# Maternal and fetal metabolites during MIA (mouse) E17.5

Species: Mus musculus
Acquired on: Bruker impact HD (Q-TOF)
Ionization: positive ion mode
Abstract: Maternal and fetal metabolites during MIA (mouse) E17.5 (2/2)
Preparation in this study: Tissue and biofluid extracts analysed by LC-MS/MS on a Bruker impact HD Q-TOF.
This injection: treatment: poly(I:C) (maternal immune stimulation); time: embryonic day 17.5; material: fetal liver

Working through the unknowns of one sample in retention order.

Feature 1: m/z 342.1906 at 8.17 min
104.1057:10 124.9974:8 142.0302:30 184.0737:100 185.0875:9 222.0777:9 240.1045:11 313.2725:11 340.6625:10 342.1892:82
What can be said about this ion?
Unknown.

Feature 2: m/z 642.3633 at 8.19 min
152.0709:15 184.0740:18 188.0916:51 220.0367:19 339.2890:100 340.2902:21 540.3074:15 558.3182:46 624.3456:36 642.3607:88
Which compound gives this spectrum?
No annotation.

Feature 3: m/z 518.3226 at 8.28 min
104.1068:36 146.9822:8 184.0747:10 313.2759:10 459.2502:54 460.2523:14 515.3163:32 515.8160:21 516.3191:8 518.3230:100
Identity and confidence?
Likely the lipid LPC 16:0 (C24H50NO7P, [M+Na]+).
Fragment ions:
518.3230: C24H50NNaO7P+ (precursor)
459.2502: C21H41NaO7P+ loss of C3H9N
313.2759: C19H37O3+
146.9822: C2H5NaO4P+
104.1068: C5H14NO+

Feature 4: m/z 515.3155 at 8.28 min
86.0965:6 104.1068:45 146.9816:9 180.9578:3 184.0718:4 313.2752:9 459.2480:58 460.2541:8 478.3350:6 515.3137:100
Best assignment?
By mass alone: 104.1068 C5H14NO+, 86.0965 C5H12N+.

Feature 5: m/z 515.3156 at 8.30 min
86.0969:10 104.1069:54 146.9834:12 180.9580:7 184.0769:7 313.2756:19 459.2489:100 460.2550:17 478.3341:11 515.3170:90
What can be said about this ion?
By mass alone: 104.1069 C5H14NO+, 86.0969 C5H12N+.

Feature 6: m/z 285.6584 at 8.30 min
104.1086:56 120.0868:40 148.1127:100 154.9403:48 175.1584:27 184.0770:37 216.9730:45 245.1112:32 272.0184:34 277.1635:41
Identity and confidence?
Unassigned.

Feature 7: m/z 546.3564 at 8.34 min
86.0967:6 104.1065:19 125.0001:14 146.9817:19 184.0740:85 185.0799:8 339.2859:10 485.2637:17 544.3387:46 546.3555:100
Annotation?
Likely the lipid LPC 20:3 (C28H52NO7P, [M+H]+).
Fragment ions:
546.3555: C28H53NO7P+ (precursor)
184.0740: C5H15NO4P+
125.0001: C2H6O4P+
104.1065: C5H14NO+
86.0967: C5H12N+

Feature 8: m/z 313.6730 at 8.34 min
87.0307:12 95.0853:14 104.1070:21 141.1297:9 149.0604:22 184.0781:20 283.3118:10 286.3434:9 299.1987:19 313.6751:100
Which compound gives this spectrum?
By mass alone: 104.1070 C5H14NO+, 95.0853 C7H11+.

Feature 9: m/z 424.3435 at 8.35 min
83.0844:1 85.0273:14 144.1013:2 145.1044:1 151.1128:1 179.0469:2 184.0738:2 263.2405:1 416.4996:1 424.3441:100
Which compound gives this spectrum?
Ion formula C25H46NO4+; adduct and structure open.

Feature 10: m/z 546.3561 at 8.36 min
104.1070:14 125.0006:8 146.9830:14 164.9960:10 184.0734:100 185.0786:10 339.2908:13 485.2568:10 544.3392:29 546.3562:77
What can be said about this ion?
Likely formula C28H52NO7P ([M+H]+, ion C28H53NO7P+). Likely class: Glycerophospholipids.
Fragment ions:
546.3562: C28H53NO7P+ (precursor)
339.2908: C21H39O3+
184.0734: C5H15NO4P+
164.9960: C4H6O5P+
125.0006: C2H6O4P+
104.1070: C5H14NO+

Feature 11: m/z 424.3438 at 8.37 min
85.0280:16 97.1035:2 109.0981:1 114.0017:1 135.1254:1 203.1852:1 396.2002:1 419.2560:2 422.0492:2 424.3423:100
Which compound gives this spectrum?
Best ion formula, uncertain: C25H46NO4+. Likely class: Fatty Acyls.
Fragment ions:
424.3423: C25H46NO4+ (precursor)
85.0280: C4H5O2+

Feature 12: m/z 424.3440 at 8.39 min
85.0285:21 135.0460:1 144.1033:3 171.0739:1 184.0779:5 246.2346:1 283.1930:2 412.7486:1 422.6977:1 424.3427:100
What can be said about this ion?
Best ion formula, uncertain: C25H46NO4+.
Fragment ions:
424.3427: C25H46NO4+ (precursor)
283.1930: C16H27O4+ loss of C9H19N
144.1033: C7H14NO2+
85.0285: C4H5O2+

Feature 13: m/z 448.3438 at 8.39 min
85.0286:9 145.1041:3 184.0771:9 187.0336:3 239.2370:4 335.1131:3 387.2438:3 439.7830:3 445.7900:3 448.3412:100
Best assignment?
By mass alone: 85.0286 C4H5O2+.

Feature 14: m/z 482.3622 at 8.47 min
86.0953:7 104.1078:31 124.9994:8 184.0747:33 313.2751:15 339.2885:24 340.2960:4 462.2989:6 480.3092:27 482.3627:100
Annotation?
A weak lead: LPC O-16:0, C24H52NO6P, [M+H]+. This scan alone may not settle the call.
Fragment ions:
482.3627: C24H53NO6P+ (precursor)
313.2751: C19H37O3+ loss of C5H16NO3P
184.0747: C5H15NO4P+
124.9994: C2H6O4P+
104.1078: C5H14NO+

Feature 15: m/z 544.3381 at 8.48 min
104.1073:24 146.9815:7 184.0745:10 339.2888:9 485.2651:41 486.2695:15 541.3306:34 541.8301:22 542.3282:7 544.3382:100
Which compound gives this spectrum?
Likely formula C26H52NO7P ([M+Na]+, ion C26H52NNaO7P+).
Fragment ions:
544.3382: C26H52NNaO7P+ (precursor)
485.2651: C23H43NaO7P+ loss of C3H9N
146.9815: C2H5NaO4P+
104.1073: C5H14NO+

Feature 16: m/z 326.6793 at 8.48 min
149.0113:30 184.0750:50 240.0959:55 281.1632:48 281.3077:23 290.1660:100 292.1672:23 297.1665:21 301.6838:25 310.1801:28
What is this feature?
Unknown.

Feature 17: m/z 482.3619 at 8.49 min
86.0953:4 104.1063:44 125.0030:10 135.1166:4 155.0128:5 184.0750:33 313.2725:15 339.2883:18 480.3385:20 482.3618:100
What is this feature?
Ion formula C24H53NO6P+; adduct and structure open. This scan alone may not settle the call.

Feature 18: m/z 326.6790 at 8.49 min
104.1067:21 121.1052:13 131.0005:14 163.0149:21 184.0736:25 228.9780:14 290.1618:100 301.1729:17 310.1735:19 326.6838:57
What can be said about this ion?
By mass alone: 104.1067 C5H14NO+.

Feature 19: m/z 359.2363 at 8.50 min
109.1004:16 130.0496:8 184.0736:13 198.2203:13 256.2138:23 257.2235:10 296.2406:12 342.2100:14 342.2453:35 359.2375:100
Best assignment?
Neutral losses: NH3 to 342.2100. By mass alone: 130.0496 C5H8NO3+.

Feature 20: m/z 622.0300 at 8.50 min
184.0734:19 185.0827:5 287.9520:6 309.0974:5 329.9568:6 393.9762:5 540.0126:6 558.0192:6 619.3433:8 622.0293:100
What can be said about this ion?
Not annotated.

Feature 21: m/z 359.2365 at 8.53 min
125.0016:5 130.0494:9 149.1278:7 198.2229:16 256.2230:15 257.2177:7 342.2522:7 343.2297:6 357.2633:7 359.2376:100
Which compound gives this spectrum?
By mass alone: 130.0494 C5H8NO3+.

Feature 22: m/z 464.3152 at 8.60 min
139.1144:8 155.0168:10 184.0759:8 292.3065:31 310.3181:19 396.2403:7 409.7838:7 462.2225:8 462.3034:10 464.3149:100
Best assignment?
Ion formula C23H47NO6P+; adduct and structure open. This scan alone may not settle the call.

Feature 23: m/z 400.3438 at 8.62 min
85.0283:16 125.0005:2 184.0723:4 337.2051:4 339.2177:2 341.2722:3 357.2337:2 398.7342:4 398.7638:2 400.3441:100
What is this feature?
Ion formula C23H46NO4+; adduct and structure open.

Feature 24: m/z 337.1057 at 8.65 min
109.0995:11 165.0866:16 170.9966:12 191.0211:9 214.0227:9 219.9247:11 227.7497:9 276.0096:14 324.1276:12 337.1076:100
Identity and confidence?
Best ion formula, uncertain: C18H18NaO5+. This spectrum alone may not be enough to confirm it.

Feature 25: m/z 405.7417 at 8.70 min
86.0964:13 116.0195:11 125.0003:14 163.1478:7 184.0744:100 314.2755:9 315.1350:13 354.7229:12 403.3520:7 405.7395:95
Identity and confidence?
By mass alone: 163.1478 C12H19+, 86.0964 C5H12N+.

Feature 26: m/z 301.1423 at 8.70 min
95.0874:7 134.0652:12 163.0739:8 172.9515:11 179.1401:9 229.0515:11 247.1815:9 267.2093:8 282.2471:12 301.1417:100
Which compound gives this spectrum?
Best ion formula, uncertain: C16H22NaO4+. Another ion of the same compound would help confirm this.

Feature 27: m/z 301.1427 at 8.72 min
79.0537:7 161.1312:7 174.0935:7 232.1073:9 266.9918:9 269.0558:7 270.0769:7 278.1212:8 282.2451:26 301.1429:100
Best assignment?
Best ion formula, uncertain: C16H22NaO4+. Another ion of the same compound would help confirm this.

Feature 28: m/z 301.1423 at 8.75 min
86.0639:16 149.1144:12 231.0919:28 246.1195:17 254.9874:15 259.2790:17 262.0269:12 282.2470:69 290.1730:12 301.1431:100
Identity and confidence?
Ion formula C16H22NaO4+; adduct and structure open. Another ion of the same compound would help confirm this. Some main peaks are unassigned, so the spectrum may be mixed.

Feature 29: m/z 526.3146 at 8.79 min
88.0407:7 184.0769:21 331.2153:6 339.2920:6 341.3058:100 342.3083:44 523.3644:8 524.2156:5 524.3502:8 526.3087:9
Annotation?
Likely the lipid LPS 18:0 (C24H48NO9P, [M+H]+).
Fragment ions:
341.3058: C21H41O3+ loss of C3H8NO6P
339.2920: C21H39O3+ loss of C3H10NO6P
184.0769: C12H10NO+

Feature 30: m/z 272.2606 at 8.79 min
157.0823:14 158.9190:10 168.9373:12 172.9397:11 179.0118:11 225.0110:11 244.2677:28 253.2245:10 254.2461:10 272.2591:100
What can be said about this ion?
Best ion formula, uncertain: C16H34NO2+. This scan alone may not settle the call.

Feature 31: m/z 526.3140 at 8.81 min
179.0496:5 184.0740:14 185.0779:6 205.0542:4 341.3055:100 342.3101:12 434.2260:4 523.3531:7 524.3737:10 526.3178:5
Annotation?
Likely the lipid LPS 18:0 (C24H48NO9P, [M+H]+).
Fragment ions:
526.3178: C24H49NO9P+ (precursor)
341.3055: C21H41O3+ loss of C3H8NO6P
184.0740: C5H15NO4P+
179.0496: C13H7O+

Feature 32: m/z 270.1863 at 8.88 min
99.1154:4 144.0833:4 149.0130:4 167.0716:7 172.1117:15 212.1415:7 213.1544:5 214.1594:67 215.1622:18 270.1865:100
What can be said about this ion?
Likely formula C18H23NO ([M+H]+, ion C18H24NO+). This scan alone may not settle the call.
Fragment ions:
270.1865: C18H24NO+ (precursor)
214.1594: C15H20N+ loss of C3H4O
172.1117: C12H14N+ loss of C6H10O

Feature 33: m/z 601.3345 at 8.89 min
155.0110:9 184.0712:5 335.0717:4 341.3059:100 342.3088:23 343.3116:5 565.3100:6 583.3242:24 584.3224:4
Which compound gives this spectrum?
Likely the lipid LPI 18:0 (C27H53O12P, [M+H]+). This scan alone may not settle the call.
Fragment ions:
583.3242: C27H52O11P+ loss of H2O
341.3059: C21H41O3+
155.0110: C3H8O5P+

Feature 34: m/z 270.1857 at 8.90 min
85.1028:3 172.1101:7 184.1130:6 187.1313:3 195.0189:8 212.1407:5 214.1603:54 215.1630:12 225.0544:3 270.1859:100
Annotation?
Likely formula C18H23NO ([M+H]+, ion C18H24NO+). This scan alone may not settle the call.
Fragment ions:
270.1859: C18H24NO+ (precursor)
214.1603: C15H20N+ loss of C3H4O
184.1130: C13H14N+ loss of C5H10O
